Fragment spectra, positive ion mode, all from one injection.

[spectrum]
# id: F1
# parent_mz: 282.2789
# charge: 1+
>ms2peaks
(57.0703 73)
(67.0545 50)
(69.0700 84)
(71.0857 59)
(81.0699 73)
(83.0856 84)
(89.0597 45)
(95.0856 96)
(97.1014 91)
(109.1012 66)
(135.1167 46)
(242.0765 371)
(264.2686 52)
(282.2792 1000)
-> The ion is C18H36NO+. Likely class: Fatty Acyls. Retention time: 5.9 min.
Peak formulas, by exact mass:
  57.0703: C4H9+
  67.0545: C5H7+
  69.0700: C5H9+
  71.0857: C5H11+
  81.0699: C6H9+
  83.0856: C6H11+ (loss of C12H25NO)
  95.0856: C7H11+ (loss of C11H25NO)
  97.1014: C7H13+ (loss of C11H23NO)
  109.1012: C8H13+ (loss of C10H23NO)
  135.1167: C10H15+ (loss of C8H21NO)
  264.2686: C18H34N+ (loss of H2O)
  282.2792: precursor

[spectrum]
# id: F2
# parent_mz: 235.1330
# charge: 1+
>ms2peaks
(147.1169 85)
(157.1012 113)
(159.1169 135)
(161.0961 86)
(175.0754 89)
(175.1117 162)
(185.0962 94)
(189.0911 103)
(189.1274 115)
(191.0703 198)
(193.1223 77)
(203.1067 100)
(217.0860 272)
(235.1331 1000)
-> Ion C14H19O3+, likely [M+H]+ of C14H18O3; structure open. Likely class: Pyrans. Retention time: 6.0 min.
Possible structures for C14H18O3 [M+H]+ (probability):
  Phomenin B, CC=C(C)C=C(C)c1cc(OC)c(C)c(=O)o1 0.28
  CC=C(C)C=C(C)c1oc(=O)cc(OC)c1C 0.14
  CCC=C(C)C=Cc1cc(OC)c(C)c(=O)o1 0.04
  not listed 0.54
Peak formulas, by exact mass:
  147.1169: C11H15+ (loss of C3H4O3)
  157.1012: C12H13+ (loss of C2H6O3)
  159.1169: C12H15+ (loss of C2H4O3)
  161.0961: C11H13O+ (loss of C3H6O2)
  175.0754: C11H11O2+ (loss of C3H8O)
  175.1117: C12H15O+ (loss of C2H4O2)
  185.0962: C13H13O+ (loss of CH6O2)
  189.0911: C12H13O2+ (loss of C2H6O)
  189.1274: C13H17O+ (loss of CH2O2)
  191.0703: C11H11O3+ (loss of C3H8)
  193.1223: C12H17O2+ (loss of C2H2O)
  203.1067: C13H15O2+ (loss of CH4O)
  235.1331: precursor

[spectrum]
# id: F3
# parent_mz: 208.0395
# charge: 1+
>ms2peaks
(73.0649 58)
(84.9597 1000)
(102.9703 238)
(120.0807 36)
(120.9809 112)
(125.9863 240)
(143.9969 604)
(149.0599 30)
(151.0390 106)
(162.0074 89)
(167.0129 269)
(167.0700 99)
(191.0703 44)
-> Reads as inorganic or metal-containing ion. A better scan would help confirm this. Retention time: 6.0 min.

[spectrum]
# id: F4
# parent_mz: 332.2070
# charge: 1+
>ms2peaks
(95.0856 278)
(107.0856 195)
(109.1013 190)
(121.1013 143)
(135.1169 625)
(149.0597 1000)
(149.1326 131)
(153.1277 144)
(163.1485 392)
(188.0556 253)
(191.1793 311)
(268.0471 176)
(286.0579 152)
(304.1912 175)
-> Ion formula probably C16H30NO6+. The call may need more than this one scan. Retention time: 5.8 min.
Peak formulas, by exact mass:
  95.0856: C7H11+
  107.0856: C8H11+
  109.1013: C8H13+
  121.1013: C9H13+
  135.1169: C10H15+ (loss of C6H15NO6)
  149.0597: C9H9O2+ (loss of C7H21NO4)
  149.1326: C11H17+ (loss of C5H13NO6)
  153.1277: C10H17O+ (loss of C6H13NO5)
  163.1485: C12H19+ (loss of C4H11NO6)
  188.0556: C7H10NO5+ (loss of C9H20O)
  191.1793: C14H23+ (loss of C2H7NO6)

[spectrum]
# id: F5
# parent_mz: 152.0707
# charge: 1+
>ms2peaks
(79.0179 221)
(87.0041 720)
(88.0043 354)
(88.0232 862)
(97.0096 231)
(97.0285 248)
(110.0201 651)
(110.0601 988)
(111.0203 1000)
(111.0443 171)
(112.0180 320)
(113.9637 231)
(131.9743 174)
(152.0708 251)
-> Ion C8H10NO2+, likely [M+H]+ of C8H9NO2; structure open. Some main peaks are unassigned, so the spectrum may be mixed. Retention time: 5.7 min.

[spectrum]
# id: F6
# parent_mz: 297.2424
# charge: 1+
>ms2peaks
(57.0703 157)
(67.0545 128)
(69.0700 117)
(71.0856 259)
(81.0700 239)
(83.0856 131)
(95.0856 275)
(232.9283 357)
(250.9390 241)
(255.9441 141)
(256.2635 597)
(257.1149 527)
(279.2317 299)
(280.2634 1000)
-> The ion is C18H33O3+. Some main peaks are unassigned, so the spectrum may be mixed. Retention time: 5.9 min.

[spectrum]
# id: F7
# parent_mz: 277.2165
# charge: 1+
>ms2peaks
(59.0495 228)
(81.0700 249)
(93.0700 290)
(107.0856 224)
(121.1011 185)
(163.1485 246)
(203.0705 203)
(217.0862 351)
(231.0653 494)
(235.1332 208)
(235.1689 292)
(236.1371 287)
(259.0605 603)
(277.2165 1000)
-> The ion is C18H29O2+. Retention time: 5.8 min.
Peak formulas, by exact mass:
  59.0495: C3H7O+
  81.0700: C6H9+ (loss of C12H20O2)
  93.0700: C7H9+ (loss of C11H20O2)
  107.0856: C8H11+ (loss of C10H18O2)
  121.1011: C9H13+ (loss of C9H16O2)
  163.1485: C12H19+ (loss of C6H10O2)
  235.1689: C15H23O2+ (loss of C3H6)
  277.2165: precursor

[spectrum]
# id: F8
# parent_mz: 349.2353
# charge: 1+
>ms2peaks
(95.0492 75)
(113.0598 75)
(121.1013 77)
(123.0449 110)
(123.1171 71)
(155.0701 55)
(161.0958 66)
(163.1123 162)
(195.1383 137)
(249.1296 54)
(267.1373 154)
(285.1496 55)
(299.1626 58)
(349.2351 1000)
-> Ion formula probably C19H34NaO4+. Another ion of the same compound would help confirm this. Retention time: 6.1 min.
Peak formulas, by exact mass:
  95.0492: C6H7O+
  113.0598: C6H9O2+
  121.1013: C9H13+
  123.0449: C7H7O2+
  123.1171: C9H15+
  155.0701: C8H11O3+ (loss of C11H23NaO)
  161.0958: C11H13O+ (loss of C8H21NaO3)
  163.1123: C11H15O+ (loss of C8H19NaO3)
  195.1383: C12H19O2+ (loss of C7H15NaO2)
  349.2351: precursor

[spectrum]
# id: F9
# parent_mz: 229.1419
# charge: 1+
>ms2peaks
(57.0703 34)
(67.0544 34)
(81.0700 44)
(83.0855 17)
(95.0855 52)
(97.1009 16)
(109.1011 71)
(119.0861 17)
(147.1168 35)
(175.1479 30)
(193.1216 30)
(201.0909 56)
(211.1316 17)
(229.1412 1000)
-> Ion formula probably C10H22NaO4+. The call may need more than this one scan. Retention time: 6.1 min.
Peak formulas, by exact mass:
  57.0703: C4H9+ (loss of C6H13NaO4)
  67.0544: C5H7+ (loss of C5H15NaO4)
  81.0700: C6H9+ (loss of C4H13NaO4)
  83.0855: C6H11+ (loss of C4H11NaO4)
  95.0855: C7H11+ (loss of C3H11NaO4)
  97.1009: C7H13+ (loss of C3H9NaO4)
  109.1011: C8H13+ (loss of C2H9NaO4)
  119.0861: C9H11+ (loss of CH11NaO4)
  229.1412: precursor

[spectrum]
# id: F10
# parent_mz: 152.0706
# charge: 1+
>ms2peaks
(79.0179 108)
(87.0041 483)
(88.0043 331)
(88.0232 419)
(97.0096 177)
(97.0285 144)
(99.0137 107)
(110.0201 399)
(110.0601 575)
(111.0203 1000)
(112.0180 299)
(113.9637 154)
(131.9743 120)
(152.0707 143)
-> Ion C8H10NO2+, likely [M+H]+ of C8H9NO2; structure open. Some main peaks are unassigned, so the spectrum may be mixed. Retention time: 6.1 min.

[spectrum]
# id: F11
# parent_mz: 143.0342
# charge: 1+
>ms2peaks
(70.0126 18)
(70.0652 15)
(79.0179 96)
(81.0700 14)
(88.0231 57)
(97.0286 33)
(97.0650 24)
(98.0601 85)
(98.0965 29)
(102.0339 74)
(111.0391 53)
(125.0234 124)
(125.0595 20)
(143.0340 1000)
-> Neutral losses: H2O to 125.0234, CH2O2 to 97.0286, CH2O2 + H2O to 79.0179. By mass alone: 125.0234 C6H5O3+, 97.0286 C5H5O2+, 79.0179 C5H3O+. Retention time: 6.0 min.

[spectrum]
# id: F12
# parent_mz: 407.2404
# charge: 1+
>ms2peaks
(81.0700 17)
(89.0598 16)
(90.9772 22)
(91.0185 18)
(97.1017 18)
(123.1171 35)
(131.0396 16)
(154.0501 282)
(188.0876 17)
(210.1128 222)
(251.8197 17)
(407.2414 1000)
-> The ion is C21H36NaO6+. A better scan would help confirm this. Retention time: 5.9 min.

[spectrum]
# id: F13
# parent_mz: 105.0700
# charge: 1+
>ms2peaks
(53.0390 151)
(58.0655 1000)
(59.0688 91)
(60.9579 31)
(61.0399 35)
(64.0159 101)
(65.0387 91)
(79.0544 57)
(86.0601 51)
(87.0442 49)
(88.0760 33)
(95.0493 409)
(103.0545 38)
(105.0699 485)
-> The ion is C8H9+. Retention time: 6.0 min.

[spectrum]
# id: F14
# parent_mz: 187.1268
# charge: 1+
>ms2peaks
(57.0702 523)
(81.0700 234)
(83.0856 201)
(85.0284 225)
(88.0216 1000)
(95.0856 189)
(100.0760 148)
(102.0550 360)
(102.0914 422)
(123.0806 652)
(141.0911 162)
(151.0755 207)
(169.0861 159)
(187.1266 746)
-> Ion formula probably C9H19N2S+. The call may need more than this one scan. Retention time: 5.8 min.

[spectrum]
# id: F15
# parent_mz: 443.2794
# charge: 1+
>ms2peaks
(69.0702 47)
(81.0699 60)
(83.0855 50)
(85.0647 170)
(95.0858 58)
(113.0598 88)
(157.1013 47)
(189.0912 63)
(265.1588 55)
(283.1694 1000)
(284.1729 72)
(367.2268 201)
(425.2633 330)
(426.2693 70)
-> Ion C27H39O5+, likely [M+H]+ of C27H38O5; structure open. Retention time: 6.0 min.
Peak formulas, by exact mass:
  69.0702: C5H9+
  81.0699: C6H9+
  83.0855: C6H11+
  85.0647: C5H9O+
  95.0858: C7H11+
  113.0598: C6H9O2+
  157.1013: C12H13+
  189.0912: C12H13O2+
  265.1588: C19H21O+ (loss of C8H18O4)
  283.1694: C19H23O2+ (loss of C8H16O3)
  367.2268: C24H31O3+ (loss of C3H8O2)

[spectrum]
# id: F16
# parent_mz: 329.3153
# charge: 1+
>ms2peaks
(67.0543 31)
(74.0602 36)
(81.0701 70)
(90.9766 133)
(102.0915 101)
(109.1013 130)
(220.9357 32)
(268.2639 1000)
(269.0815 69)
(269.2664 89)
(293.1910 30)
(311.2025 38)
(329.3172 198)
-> Tentatively N,N-dimethyl-3-(tetradecanoylamino)propan-1-amine oxide, CCCCCCCCCCCCCC(=O)NCCC[N+](C)(C)[O-] or a related isomer (C19H40N2O2, [M+H]+). Likely class: Fatty Acyls. Retention time: 5.9 min.
Possible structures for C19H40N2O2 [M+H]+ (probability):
  N,N-dimethyl-3-(tetradecanoylamino)propan-1-amine oxide, CCCCCCCCCCCCCC(=O)NCCC[N+](C)(C)[O-] 0.69
  not listed 0.31
Peak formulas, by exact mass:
  81.0701: C6H9+
  102.0915: C5H12NO+
  109.1013: C8H13+
  268.2639: C17H34NO+ (loss of C2H7NO)
  329.3172: precursor

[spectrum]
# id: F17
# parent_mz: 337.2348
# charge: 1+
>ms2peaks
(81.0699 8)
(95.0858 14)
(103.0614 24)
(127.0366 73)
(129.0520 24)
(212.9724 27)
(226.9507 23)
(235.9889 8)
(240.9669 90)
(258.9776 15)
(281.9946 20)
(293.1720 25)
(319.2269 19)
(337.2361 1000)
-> Ion formula probably C18H34NaO4+. A better scan would help confirm this. Retention time: 5.7 min.

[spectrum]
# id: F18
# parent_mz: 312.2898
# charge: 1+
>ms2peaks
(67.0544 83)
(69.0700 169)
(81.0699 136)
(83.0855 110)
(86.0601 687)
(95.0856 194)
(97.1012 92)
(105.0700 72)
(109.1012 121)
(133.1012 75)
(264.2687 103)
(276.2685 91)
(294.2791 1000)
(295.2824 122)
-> A weak lead: SPB 19:2;O2, C19H37NO2, [M+H]+. Retention time: 6.0 min.
Peak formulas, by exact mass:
  67.0544: C5H7+
  69.0700: C5H9+
  81.0699: C6H9+
  83.0855: C6H11+
  86.0601: C4H8NO+
  95.0856: C7H11+
  97.1012: C7H13+
  105.0700: C8H9+
  109.1012: C8H13+
  133.1012: C10H13+ (loss of C9H25NO2)
  264.2687: C18H34N+ (loss of CH4O2)
  276.2685: C19H34N+ (loss of 2 H2O)
  294.2791: C19H36NO+ (loss of H2O)

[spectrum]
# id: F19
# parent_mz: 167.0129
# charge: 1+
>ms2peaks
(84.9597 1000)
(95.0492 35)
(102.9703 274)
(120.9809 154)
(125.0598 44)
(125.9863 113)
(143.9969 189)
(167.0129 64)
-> Reads as inorganic or metal-containing ion. Retention time: 5.9 min.

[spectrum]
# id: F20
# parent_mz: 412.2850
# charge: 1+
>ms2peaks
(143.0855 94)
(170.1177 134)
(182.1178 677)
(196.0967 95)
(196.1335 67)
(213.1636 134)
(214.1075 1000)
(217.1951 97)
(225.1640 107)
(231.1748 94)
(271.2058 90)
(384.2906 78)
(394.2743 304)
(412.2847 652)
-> The ion is C26H38NO3+. Retention time: 6.1 min.
Peak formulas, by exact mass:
  143.0855: C11H11+
  170.1177: C9H16NO2+
  182.1178: C10H16NO2+
  196.0967: C10H14NO3+
  196.1335: C11H18NO2+
  213.1636: C16H21+ (loss of C10H17NO3)
  217.1951: C16H25+ (loss of C10H13NO3)
  225.1640: C17H21+ (loss of C9H17NO3)
  231.1748: C16H23O+ (loss of C10H15NO2)
  271.2058: C19H27O+ (loss of C7H11NO2)
  384.2906: C25H38NO2+ (loss of CO)
  394.2743: C26H36NO2+ (loss of H2O)
  412.2847: precursor

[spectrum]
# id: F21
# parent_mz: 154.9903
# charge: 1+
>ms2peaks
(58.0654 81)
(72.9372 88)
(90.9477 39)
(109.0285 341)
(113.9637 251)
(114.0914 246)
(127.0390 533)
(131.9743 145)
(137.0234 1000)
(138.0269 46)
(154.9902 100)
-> Probably not a sample metabolite as such: iron adduct ion, FeC4H7N2O+. A better scan would help confirm this. Retention time: 6.0 min.

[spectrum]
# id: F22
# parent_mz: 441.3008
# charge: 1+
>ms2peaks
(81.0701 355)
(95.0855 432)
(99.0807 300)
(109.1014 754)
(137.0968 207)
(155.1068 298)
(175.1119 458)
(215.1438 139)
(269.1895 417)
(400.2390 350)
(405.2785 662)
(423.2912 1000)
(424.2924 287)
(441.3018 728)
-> The ion is C28H41O4+. Likely class: Steroids and steroid derivatives. Retention time: 5.7 min.
Peak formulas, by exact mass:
  81.0701: C6H9+
  95.0855: C7H11+
  99.0807: C6H11O+
  109.1014: C8H13+
  137.0968: C9H13O+
  155.1068: C9H15O2+
  175.1119: C12H15O+
  215.1438: C15H19O+
  269.1895: C19H25O+ (loss of C9H16O3)
  405.2785: C28H37O2+ (loss of 2 H2O)
  441.3018: precursor

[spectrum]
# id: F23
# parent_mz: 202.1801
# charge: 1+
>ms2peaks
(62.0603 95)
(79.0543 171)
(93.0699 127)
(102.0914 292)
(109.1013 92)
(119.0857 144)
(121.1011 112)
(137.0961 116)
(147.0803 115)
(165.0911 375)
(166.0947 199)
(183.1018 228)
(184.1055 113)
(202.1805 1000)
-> Ion formula probably C11H24NO2+. Retention time: 5.9 min.

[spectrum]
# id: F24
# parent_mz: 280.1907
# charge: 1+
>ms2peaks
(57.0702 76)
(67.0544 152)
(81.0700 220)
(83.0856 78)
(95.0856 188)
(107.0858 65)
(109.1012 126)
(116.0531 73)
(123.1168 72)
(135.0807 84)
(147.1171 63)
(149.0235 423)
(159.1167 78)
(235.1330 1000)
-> Ion C16H26NO3+, likely [M+NH4]+ of C16H22O3; structure open. Retention time: 5.8 min.
Peak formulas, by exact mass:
  57.0702: C4H9+
  67.0544: C5H7+
  81.0700: C6H9+ (loss of C10H17NO3)
  83.0856: C6H11+ (loss of C10H15NO3)
  95.0856: C7H11+ (loss of C9H15NO3)
  107.0858: C8H11+ (loss of C8H15NO3)
  109.1012: C8H13+ (loss of C8H13NO3)
  123.1168: C9H15+ (loss of C7H11NO3)
  135.0807: C9H11O+ (loss of C7H15NO2)
  147.1171: C11H15+ (loss of C5H11NO3)
  149.0235: C8H5O3+ (loss of C8H21N)
  159.1167: C12H15+ (loss of C4H11NO3)
  235.1330: C14H19O3+ (loss of C2H7N)

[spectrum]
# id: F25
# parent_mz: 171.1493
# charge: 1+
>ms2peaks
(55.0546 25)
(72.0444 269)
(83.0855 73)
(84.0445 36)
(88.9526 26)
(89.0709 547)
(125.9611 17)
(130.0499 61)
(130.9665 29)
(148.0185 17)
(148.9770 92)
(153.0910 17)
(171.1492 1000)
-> Tentatively 3-Cyclohexyl-1,1-dimethylurea, CN(C)C(=O)NC1CCCCC1 (C9H18N2O, [M+H]+). Retention time: 5.7 min.
Possible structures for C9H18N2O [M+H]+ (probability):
  3-Cyclohexyl-1,1-dimethylurea, CN(C)C(=O)NC1CCCCC1 0.60
  not listed 0.40
Peak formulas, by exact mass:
  55.0546: C4H7+ (loss of C5H12N2O)
  72.0444: C3H6NO+ (loss of C6H13N)
  83.0855: C6H11+ (loss of C3H8N2O)
  84.0445: C4H6NO+ (loss of C5H13N)
  89.0709: C3H9N2O+ (loss of C6H10)
  171.1492: precursor

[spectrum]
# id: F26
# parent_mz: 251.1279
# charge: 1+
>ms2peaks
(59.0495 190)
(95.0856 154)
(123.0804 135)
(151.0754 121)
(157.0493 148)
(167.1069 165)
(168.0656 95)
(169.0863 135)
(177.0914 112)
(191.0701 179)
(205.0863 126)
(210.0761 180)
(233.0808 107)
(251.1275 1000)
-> Ion C14H19O4+, likely [M+H]+ of C14H18O4; structure open. Retention time: 5.9 min.
Peak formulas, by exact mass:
  59.0495: C3H7O+ (loss of C11H12O3)
  95.0856: C7H11+ (loss of C7H8O4)
  123.0804: C8H11O+ (loss of C6H8O3)
  151.0754: C9H11O2+ (loss of C5H8O2)
  157.0493: C7H9O4+ (loss of C7H10)
  167.1069: C10H15O2+ (loss of C4H4O2)
  169.0863: C9H13O3+ (loss of C5H6O)
  177.0914: C11H13O2+ (loss of C3H6O2)
  191.0701: C11H11O3+ (loss of C3H8O)
  205.0863: C12H13O3+ (loss of C2H6O)
  251.1275: precursor

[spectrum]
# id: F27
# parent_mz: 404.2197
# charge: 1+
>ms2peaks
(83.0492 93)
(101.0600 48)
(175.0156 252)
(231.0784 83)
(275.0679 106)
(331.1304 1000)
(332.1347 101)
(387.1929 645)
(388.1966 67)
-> Reads as metal adduct ion. Retention time: 5.7 min.

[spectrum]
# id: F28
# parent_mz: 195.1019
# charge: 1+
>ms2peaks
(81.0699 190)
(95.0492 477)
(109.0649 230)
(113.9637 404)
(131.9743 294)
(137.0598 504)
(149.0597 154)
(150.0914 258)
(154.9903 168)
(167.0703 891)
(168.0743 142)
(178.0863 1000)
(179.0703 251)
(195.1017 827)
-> Ion formula probably C11H15O3+. Retention time: 5.8 min.
Peak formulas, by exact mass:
  81.0699: C6H9+ (loss of C5H6O3)
  95.0492: C6H7O+ (loss of C5H8O2)
  109.0649: C7H9O+ (loss of C4H6O2)
  137.0598: C8H9O2+ (loss of C3H6O)
  149.0597: C9H9O2+ (loss of C2H6O)
  167.0703: C9H11O3+ (loss of C2H4)
  179.0703: C10H11O3+ (loss of CH4)
  195.1017: precursor

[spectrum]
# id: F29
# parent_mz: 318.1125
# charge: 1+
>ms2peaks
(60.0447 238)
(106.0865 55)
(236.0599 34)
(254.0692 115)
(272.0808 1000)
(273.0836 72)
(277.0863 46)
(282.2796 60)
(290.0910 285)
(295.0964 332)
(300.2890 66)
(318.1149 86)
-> By mass alone: 106.0865 C4H12NO2+, 60.0447 C2H6NO+. Retention time: 6.1 min.

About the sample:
Organism or sample type: Alternaria
Mass spectrometer: Q Exactive
Study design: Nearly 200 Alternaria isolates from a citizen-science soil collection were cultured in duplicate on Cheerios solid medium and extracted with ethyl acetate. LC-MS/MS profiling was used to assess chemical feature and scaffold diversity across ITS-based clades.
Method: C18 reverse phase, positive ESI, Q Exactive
Extract: ethyl acetate
Material: fungal culture extract
Time: 3 weeks
Dataset: Chemical and Genetic Fungal Diversity
Keywords: LCMS, ALTERNARIA
